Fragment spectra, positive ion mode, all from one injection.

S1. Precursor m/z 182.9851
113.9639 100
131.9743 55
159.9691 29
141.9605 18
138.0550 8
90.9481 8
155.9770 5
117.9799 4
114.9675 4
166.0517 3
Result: Reads as inorganic or metal-containing ion. Confidence 0.80. Observed at 96 s.

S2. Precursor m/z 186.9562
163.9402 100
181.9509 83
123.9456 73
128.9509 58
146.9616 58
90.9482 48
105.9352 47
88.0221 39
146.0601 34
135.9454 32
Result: Reads as inorganic or metal-containing ion. Confidence 0.80. Observed at 89 s.

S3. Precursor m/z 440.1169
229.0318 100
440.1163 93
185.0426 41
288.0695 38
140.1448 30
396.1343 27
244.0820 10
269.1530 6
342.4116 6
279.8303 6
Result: Ion formula probably C17H23NNaO11+. Another ion of the same compound would help confirm this. Confidence 0.89. Observed at 91 s.
Annotated peaks: 140.1448 C9H18N+; 185.0426 C6H10NaO5+; 229.0318 C7H10NaO7+; 244.0820 C10H14NO6+ (loss of C7H9NaO5); 288.0695 C9H15NNaO8+ (loss of C8H8O3); 440.1163 precursor

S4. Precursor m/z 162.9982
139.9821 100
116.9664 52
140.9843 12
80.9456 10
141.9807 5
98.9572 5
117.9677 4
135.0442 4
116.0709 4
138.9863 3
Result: Reads as inorganic or metal-containing ion. Confidence 0.80. Observed at 88 s.

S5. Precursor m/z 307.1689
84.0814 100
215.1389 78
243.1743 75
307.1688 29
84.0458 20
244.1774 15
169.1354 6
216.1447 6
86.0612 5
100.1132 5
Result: By mass alone: 100.1132 C6H14N+, 86.0612 C4H8NO+, 84.0814 C5H10N+. Formula: undetermined. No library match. Observed at 86 s.

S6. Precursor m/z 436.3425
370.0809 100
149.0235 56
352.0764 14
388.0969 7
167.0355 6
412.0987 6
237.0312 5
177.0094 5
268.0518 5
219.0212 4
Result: Ion formula C26H46NO4+; adduct and structure open. Much of the strong signal is not assigned to this ion. Observed at 90 s.

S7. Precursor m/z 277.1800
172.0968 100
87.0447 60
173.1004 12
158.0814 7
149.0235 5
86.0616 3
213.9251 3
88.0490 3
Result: Ion formula probably C17H25O3+. A better scan would help confirm this. Much of the strong signal is not assigned to this ion. Observed at 90 s.

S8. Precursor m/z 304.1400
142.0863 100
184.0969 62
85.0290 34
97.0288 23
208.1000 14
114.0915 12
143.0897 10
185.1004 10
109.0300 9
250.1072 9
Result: Ion C13H22NO7+, likely [M+H]+ of C13H21NO7; structure open. Confidence 0.79. Observed at 97 s.
Annotated peaks: 85.0290 C4H5O2+; 97.0288 C5H5O2+; 114.0915 C6H12NO+ (loss of C7H10O6); 142.0863 C7H12NO2+ (loss of C6H10O5); 184.0969 C9H14NO3+ (loss of C4H8O4); 250.1072 C13H16NO4+ (loss of 3 H2O)

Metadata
Sample origin: Zea mays
Mass spectrometer: Q-Exactive
Health: healthy
Method: Q-Exactive LC-MS/MS
Project: 3D-Maize I
Accession: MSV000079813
